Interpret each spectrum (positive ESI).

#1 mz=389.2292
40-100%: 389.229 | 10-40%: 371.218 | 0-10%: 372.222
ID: [M+Na]+ of C21H34O5; best candidate, uncertain: Arbaprostil, CCCCCC(C)(O)C=CC1C(O)CC(=O)C1CC=CCCCC(=O)O. Likely class: Fatty Acyls. Estimated probability 0.65. RT = 3.3 min.
Possible structures for C21H34O5 [M+Na]+ (probability): Arbaprostil, CCCCCC(C)(O)C=CC1C(O)CC(=O)C1CC=CCCCC(=O)O 65%; Prostaglandin E2 methyl ester, CCCCCC(O)C=CC1C(O)CC(=O)C1CC=CCCCC(=O)OC 4%; CCCCCC(O)C=CC1C(CCCCCCC(=O)O)=C(C=O)CC1O 3%; none of these 28%
Peaks: 371.218 = C21H32NaO4+ (H2O lost); 389.229 = C21H34NaO5+ precursor

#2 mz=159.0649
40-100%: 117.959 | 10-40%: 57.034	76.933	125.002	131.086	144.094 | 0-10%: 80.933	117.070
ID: Tentative composition C7H11O4+. A better scan would help confirm this. RT = 3.4 min

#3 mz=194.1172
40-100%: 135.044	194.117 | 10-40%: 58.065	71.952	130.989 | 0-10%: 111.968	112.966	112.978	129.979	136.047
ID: Likely formula C11H16NO2 ([M]+, ion C11H16NO2+). Estimated probability 0.81. RT = 3.4 min.
Possible structures for C11H16NO2 [M]+ (probability): (4-carboxyphenyl)methyl-trimethylazanium, C[N+](C)(C)Cc1ccc(C(=O)O)cc1 48%; (3-carboxyphenyl)methyl-trimethylazanium, C[N+](C)(C)Cc1cccc(C(=O)O)c1 3%; none of these 49%
Peaks: 58.065 = C3H8N+ (C8H8O2 lost); 135.044 = C8H7O2+ (C3H9N lost); 194.117 = C11H16NO2+ precursor

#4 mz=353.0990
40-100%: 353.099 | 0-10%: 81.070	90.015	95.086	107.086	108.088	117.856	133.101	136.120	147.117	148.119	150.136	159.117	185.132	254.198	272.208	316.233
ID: Tentative composition C18H18NaO6+. RT = 3.4 min

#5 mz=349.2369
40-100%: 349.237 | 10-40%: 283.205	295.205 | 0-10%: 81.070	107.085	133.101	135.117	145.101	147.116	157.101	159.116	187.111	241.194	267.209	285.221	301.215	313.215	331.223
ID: Tentatively Alfadolone, CC12CC(=O)C3C(CCC4CC(O)CCC43C)C1CCC2C(=O)CO or a related isomer (C21H32O4, [M+H]+). Estimated probability 0.65. RT = 3.3 min.
Possible structures for C21H32O4 [M+H]+ (probability): Alfadolone, CC12CC(=O)C3C(CCC4CC(O)CCC43C)C1CCC2C(=O)CO 43%; CC(=O)C1(O)CCC2C3CCC4CC(O)CCC4(C)C3C(=O)CC21C 14%; CC12CCCCC1CCC1C2C2CC3(C(O)O2)C(C(=O)CO)CCC13 9%; CC12CCC(O)CC1CCC1C2CCC2(C)C1CC1OC12C(=O)CO 4%; CC12CC3OC34C(CCC3CCCCC34C)C1CCC2(O)C(=O)CO 4%; none of these 26%
Peaks: 81.070 = C6H9+; 107.085 = C8H11+; 133.101 = C10H13+; 135.117 = C10H15+; 145.101 = C11H13+; 147.116 = C11H15+; 157.101 = C12H13+ (C9H20O4 lost); 159.116 = C12H15+ (C9H18O4 lost); 187.111 = C13H15O+ (C8H18O3 lost); 241.194 = C18H25+ (C3H8O4 lost); 283.205 = C20H27O+ (CH6O3 lost); 285.221 = C20H29O+ (CH2O2 + H2O lost); 295.205 = C21H27O+ (3 H2O lost); 301.215 = C20H29O2+ (CH4O2 lost); 313.215 = C21H29O2+ (2 H2O lost); 349.237 = C21H33O4+ precursor

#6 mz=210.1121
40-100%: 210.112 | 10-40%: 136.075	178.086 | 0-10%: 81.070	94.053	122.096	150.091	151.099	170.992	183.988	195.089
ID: Likely formula C11H15NO3 ([M+H]+, ion C11H16NO3+). Estimated probability 0.87. RT = 3.4 min.
Peaks: 81.070 = C6H9+ (C5H7NO3 lost); 122.096 = C8H12N+ (C3H4O3 lost); 136.075 = C8H10NO+ (C3H6O2 lost); 150.091 = C9H12NO+ (C2H4O2 lost); 178.086 = C10H12NO2+ (CH4O lost); 195.089 = C10H13NO3+•; 210.112 = C11H16NO3+ precursor

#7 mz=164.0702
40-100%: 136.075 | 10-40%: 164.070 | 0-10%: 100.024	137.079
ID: Ion formula C9H10NO2+; adduct and structure open. A better scan would help confirm this. Estimated probability 0.98. RT = 3.4 min.
Possible structures for C9H11NO3 [M+H-H2O]+ (probability): Tyrosine, NC(Cc1ccc(O)cc1)C(=O)O 27%; none of these 73%
Peaks: 136.075 = C8H10NO+ (CO lost); 164.070 = C9H10NO2+ precursor

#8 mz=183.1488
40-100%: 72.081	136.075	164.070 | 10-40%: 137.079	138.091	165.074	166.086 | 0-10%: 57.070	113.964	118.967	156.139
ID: Ion formula C10H19N2O+; adduct and structure open. Some main peaks are unassigned, so the spectrum may be mixed. RT = 3.3 min

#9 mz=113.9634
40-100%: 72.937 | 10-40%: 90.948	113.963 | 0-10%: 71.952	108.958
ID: Likely inorganic or metal-containing ion. Estimated probability 0.80. RT = 3.4 min

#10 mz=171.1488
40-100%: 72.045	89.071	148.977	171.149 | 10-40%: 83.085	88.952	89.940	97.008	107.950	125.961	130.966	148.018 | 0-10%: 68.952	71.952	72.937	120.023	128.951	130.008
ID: Tentative composition C9H19N2O+. Some main peaks are unassigned, so the spectrum may be mixed. RT = 3.4 min

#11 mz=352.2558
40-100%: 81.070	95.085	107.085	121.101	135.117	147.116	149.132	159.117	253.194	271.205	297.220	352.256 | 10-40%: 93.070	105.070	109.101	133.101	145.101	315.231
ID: Fragments with one fitting formula: 149.132 C11H17+, 147.116 C11H15+, 145.101 C11H13+, 135.117 C10H15+, 133.101 C10H13+, 121.101 C9H13+, 109.101 C8H13+, 107.085 C8H11+, 105.070 C8H9+, 95.085 C7H11+, 93.070 C7H9+, 81.070 C6H9+. RT = 3.4 min

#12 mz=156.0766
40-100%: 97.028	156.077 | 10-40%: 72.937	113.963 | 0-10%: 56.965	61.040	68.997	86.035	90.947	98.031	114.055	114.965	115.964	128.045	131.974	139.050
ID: Likely formula C6H9N3O2 ([M+H]+, ion C6H10N3O2+). Estimated probability 0.77. RT = 3.3 min.
Possible structures for C6H9N3O2 [M+H]+ (probability): 5-ethyl-2-imino-1,3-diazinane-4,6-dione, CCC1C(=O)NC(=N)NC1=O 34%; 2-amino-3,5,6,7a-tetrahydrofuro[2,3-d]pyrimidin-4-ol, NC1=NC2OCCC2=C(O)N1 4%; none of these 62%
Peaks: 68.997 = C3HO2+ (C3H9N3 lost); 97.028 = C5H5O2+ (CH5N3 lost); 114.055 = C5H8NO2+ (CH2N2 lost); 128.045 = C4H6N3O2+ (C2H4 lost); 139.050 = C6H7N2O2+ (NH3 lost); 156.077 = C6H10N3O2+ precursor

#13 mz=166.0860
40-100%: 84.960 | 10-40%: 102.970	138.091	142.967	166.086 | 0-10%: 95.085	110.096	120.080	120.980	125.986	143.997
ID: Ion formula C9H12NO2+; adduct and structure open. Some main peaks are unassigned, so the spectrum may be mixed. RT = 3.3 min

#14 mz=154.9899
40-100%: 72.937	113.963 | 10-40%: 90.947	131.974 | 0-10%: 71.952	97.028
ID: Likely inorganic or metal-containing ion. Estimated probability 0.80. RT = 3.3 min

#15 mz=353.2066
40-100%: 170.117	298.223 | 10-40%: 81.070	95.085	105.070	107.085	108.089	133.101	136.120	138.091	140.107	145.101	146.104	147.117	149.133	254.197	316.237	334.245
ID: Tentative composition C21H30NaO3+. This ion alone may not settle the call. RT = 3.4 min

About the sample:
Sample origin: Rattus
Mass spectrometer: Q Exactive
Preparation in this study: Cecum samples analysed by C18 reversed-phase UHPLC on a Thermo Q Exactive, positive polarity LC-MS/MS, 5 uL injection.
Material: cecum
Method: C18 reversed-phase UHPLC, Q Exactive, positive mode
Dataset: SEED - Rat Cecum
Keywords: SEED, CMI, rat, cecum
